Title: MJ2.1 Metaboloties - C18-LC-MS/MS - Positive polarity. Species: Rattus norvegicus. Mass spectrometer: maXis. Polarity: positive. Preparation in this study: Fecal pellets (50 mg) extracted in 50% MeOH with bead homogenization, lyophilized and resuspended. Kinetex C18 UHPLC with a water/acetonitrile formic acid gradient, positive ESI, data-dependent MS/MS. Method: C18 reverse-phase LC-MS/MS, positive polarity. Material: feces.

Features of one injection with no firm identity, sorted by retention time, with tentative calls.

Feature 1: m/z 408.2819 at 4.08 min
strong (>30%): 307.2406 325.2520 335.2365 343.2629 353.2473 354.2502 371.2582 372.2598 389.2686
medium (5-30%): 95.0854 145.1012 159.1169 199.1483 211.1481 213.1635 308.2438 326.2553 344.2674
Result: Neutral losses: 3 H2O to 354.2502. Low-mass fragments fit 159.1169 C12H15+, 145.1012 C11H13+, 95.0854 C7H11+. Formula: undetermined. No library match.

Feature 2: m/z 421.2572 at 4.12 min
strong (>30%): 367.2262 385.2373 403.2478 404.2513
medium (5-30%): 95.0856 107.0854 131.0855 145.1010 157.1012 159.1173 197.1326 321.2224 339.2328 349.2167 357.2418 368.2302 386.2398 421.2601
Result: Likely formula C24H36O6 ([M+H]+, ion C24H37O6+). Likely class: Steroids and steroid derivatives. (p = 0.76).
Annotated peaks: 421.2601 C24H37O6+ precursor | 403.2478 C24H35O5+ (loss of H2O) | 385.2373 C24H33O4+ (loss of 2 H2O) | 367.2262 C24H31O3+ (loss of 3 H2O) | 357.2418 C23H33O3+ (loss of CH2O2 + H2O) | 349.2167 C24H29O2+ (loss of H8O4) | 339.2328 C23H31O2+ (loss of CH6O4) | 321.2224 C23H29O+ (loss of CH8O5) | 197.1326 C15H17+ | 159.1173 C12H15+ | 157.1012 C12H13+ | 145.1010 C11H13+ | 131.0855 C10H11+ | 107.0854 C8H11+ | 95.0856 C7H11+

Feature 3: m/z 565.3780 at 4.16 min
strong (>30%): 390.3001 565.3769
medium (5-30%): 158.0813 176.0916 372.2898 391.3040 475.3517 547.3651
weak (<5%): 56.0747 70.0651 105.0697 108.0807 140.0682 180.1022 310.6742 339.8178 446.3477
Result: Low-mass fragments fit 158.0813 C7H12NO3+. Formula candidates: C30H53N4O4S+ 0.50. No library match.

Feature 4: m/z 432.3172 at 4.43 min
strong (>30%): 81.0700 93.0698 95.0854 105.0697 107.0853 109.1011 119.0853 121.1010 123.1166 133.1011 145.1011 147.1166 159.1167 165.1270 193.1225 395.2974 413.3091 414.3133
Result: Ion formula probably C27H43O4+. What was isolated is the M+1 isotope of that ion. (p = 0.77)

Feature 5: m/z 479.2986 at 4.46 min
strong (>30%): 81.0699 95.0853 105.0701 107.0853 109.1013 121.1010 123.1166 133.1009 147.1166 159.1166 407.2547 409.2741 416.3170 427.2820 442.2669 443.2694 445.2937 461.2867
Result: Ion formula probably C27H43O7+. (p = 0.80).
Annotated peaks: 159.1166 C12H15+ | 147.1166 C11H15+ | 133.1009 C10H13+ | 123.1166 C9H15+ | 121.1010 C9H13+ | 109.1013 C8H13+ | 107.0853 C8H11+ | 105.0701 C8H9+ | 95.0853 C7H11+ | 81.0699 C6H9+

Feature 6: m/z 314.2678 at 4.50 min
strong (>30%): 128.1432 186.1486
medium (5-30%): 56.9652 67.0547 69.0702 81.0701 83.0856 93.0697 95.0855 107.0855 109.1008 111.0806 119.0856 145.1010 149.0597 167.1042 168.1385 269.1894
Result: Likely formula C18H35NO3 ([M+H]+, ion C18H36NO3+). (p = 0.72).
Annotated peaks: 186.1486 C10H20NO2+ (loss of C8H16O) | 168.1385 C10H18NO+ (loss of C8H18O2) | 145.1010 C11H13+ (loss of C7H23NO3) | 128.1432 C8H18N+ (loss of C10H18O3) | 119.0856 C9H11+ (loss of C9H25NO3) | 111.0806 C7H11O+ | 109.1008 C8H13+ | 107.0855 C8H11+ | 95.0855 C7H11+ | 93.0697 C7H9+ | 83.0856 C6H11+ | 81.0701 C6H9+ | 69.0702 C5H9+ | 67.0547 C5H7+

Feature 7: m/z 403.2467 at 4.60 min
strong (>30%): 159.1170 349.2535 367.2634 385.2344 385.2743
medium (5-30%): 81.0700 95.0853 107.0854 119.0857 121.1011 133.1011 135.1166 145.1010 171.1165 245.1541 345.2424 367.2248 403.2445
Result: Ion formula probably C24H35O5+. (p = 0.69).
Annotated peaks: 403.2445 C24H35O5+ precursor | 345.2424 C22H33O3+ (loss of C2H2O2) | 245.1541 C16H21O2+ (loss of C8H14O3) | 171.1165 C13H15+ | 159.1170 C12H15+ | 145.1010 C11H13+ | 135.1166 C10H15+ | 133.1011 C10H13+ | 121.1011 C9H13+ | 119.0857 C9H11+ | 107.0854 C8H11+ | 95.0853 C7H11+ | 81.0700 C6H9+

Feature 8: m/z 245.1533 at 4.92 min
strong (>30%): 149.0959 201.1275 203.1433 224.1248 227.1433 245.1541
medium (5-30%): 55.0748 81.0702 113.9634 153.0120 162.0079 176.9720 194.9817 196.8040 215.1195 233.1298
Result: Ion formula probably C16H21O2+. Another ion of the same compound would help confirm this. (p = 0.88).
Annotated peaks: 245.1541 C16H21O2+ precursor | 227.1433 C16H19O+ (loss of H2O) | 203.1433 C14H19O+ (loss of C2H2O) | 201.1275 C14H17O+ (loss of C2H4O) | 149.0959 C10H13O+ (loss of C6H8O) | 81.0702 C6H9+ (loss of C10H12O2)

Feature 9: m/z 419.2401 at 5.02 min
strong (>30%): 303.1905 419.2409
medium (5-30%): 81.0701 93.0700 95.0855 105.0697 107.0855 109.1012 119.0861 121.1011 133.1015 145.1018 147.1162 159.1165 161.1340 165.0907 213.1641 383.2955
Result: Likely formula C22H36O6 ([M+Na]+, ion C22H36NaO6+). (p = 0.93).
Annotated peaks: 419.2409 C22H36NaO6+ precursor | 213.1641 C16H21+ | 165.0907 C10H13O2+ | 159.1165 C12H15+ | 147.1162 C11H15+ | 145.1018 C11H13+ | 133.1015 C10H13+ | 121.1011 C9H13+ | 119.0861 C9H11+ | 109.1012 C8H13+ | 107.0855 C8H11+ | 105.0697 C8H9+ | 95.0855 C7H11+ | 93.0700 C7H9+ | 81.0701 C6H9+

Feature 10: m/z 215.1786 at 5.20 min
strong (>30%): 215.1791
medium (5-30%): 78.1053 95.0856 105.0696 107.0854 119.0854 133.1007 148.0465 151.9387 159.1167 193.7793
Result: Ion formula probably C16H23+. This scan alone may not settle the call.

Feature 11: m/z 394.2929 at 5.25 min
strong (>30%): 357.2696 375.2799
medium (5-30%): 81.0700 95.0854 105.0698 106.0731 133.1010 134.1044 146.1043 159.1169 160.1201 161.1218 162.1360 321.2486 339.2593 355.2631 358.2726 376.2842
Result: Low-mass fragments fit 159.1169 C12H15+, 133.1010 C10H13+, 105.0698 C8H9+, 95.0854 C7H11+, 81.0700 C6H9+. Formula: undetermined. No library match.

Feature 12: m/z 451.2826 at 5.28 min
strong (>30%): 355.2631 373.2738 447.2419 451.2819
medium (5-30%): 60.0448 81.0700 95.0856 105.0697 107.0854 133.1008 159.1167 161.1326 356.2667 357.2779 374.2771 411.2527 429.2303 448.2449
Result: Low-mass fragments fit 161.1326 C12H17+, 159.1167 C12H15+, 133.1008 C10H13+, 107.0854 C8H11+, 105.0697 C8H9+, 95.0856 C7H11+, 81.0700 C6H9+, 60.0448 C2H6NO+. Formula: undetermined. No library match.

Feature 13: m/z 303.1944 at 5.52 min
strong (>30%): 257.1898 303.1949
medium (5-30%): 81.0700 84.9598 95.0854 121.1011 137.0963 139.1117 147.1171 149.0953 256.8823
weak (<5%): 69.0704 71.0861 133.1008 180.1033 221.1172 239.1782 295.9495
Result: [M+H]+ of C19H26O3; a weak lead is Allethrin, C=CCC1=C(C)C(OC(=O)C2C(C=C(C)C)C2(C)C)CC1=O or something close to it. (p = 0.56).
Annotated peaks: 303.1949 C19H27O3+ precursor | 257.1898 C18H25O+ (loss of CH2O2) | 221.1172 C13H17O3+ (loss of C6H10) | 149.0953 C10H13O+ (loss of C9H14O2) | 147.1171 C11H15+ (loss of C8H12O3) | 139.1117 C9H15O+ (loss of C10H12O2) | 137.0963 C9H13O+ (loss of C10H14O2) | 133.1008 C10H13+ (loss of C9H14O3) | 121.1011 C9H13+ (loss of C10H14O3) | 95.0854 C7H11+ | 81.0700 C6H9+ | 71.0861 C5H11+ | 69.0704 C5H9+
Ranked candidates for C19H26O3 [M+H]+: Allethrin, C=CCC1=C(C)C(OC(=O)C2C(C=C(C)C)C2(C)C)CC1=O 0.45 | CC1(C(=O)O)CCCC2(C)C3=CCC4CC3(CCC12)CC4=O 0.20 | CC12CCCC3(COC1=O)C1CCC4CC1(CCC23)CC4=O 0.11 | COc1cc2c(cc1C)CCC1C(C)(C(=O)O)CCCC21C 0.03 | other 0.21

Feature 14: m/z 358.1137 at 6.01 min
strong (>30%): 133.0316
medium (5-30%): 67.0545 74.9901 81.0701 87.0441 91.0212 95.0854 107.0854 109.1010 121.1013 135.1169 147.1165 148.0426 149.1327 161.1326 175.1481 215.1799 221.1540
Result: Ion formula probably C16H24NO4S2+. (p = 0.54).
Annotated peaks: 221.1540 C14H21O2+ (loss of C2H3NO2S2) | 175.1481 C13H19+ (loss of C3H5NO4S2) | 161.1326 C12H17+ (loss of C4H7NO4S2) | 149.1327 C11H17+ | 148.0426 C5H10NO2S+ | 147.1165 C11H15+ | 135.1169 C10H15+ | 133.0316 C5H9O2S+ | 121.1013 C9H13+ | 109.1010 C8H13+ | 107.0854 C8H11+ | 95.0854 C7H11+ | 91.0212 C3H7OS+ | 87.0441 C4H7O2+ | 81.0701 C6H9+ | 74.9901 C2H3OS+ | 67.0545 C5H7+

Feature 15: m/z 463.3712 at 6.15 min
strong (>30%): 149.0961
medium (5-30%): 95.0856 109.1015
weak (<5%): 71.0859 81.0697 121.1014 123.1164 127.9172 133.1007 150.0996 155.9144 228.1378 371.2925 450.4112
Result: Low-mass fragments fit 149.0961 C10H13O+, 109.1015 C8H13+, 95.0856 C7H11+. Formula candidates: C28H51N2OS+ 0.27. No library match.

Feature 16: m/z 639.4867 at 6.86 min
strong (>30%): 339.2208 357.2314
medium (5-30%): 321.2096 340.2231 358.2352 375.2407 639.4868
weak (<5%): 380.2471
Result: Formula candidates: C34H73O6P2+ 0.37. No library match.

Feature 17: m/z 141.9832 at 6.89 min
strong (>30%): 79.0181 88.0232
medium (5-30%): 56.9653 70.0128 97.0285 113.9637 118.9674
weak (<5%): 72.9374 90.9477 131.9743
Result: Low-mass fragments fit 79.0181 C5H3O+. Formula: undetermined. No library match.

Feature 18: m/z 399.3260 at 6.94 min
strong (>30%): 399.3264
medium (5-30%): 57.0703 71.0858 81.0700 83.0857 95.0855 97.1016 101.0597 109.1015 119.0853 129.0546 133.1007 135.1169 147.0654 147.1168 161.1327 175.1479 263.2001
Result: Ion formula probably C27H43O2+. Likely class: Steroids and steroid derivatives. (p = 0.81).
Annotated peaks: 399.3264 C27H43O2+ precursor | 263.2001 C17H27O2+ (loss of C10H16) | 175.1479 C13H19+ | 161.1327 C12H17+ | 147.1168 C11H15+ | 135.1169 C10H15+ | 133.1007 C10H13+ | 119.0853 C9H11+ | 109.1015 C8H13+ | 101.0597 C5H9O2+ | 97.1016 C7H13+ | 95.0855 C7H11+ | 83.0857 C6H11+ | 81.0700 C6H9+ | 71.0858 C5H11+ | 57.0703 C4H9+
Ranked candidates: COC(=O)CCCCC(C)C1CCC2C3CC=C4CC(O)CCC4(C)C3CCC12C as [M+H-H2O]+ 0.11 | 3-hydroxy-5-cholestenoic acid, CC(CCCC(C)C1CCC2C3CC=C4CC(O)CCC4(C)C3CCC12C)C(=O)O as [M+H-H2O]+ 0.08 | C=CCOC(=O)CCC(C)C1CCC2C3CCC4CC(O)CCC4(C)C3CCC12C as [M+H-H2O]+ 0.06 | C=CCC1CC2CC=CCC2(C)C2CCC3(C)C(C(C)CCC(=O)O)CCC3C12 as [M+H]+ 0.05 | other 0.70

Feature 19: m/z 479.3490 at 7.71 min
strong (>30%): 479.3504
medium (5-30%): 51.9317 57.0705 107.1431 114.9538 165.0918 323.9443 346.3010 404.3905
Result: Ion formula probably C30H48NaO3+.
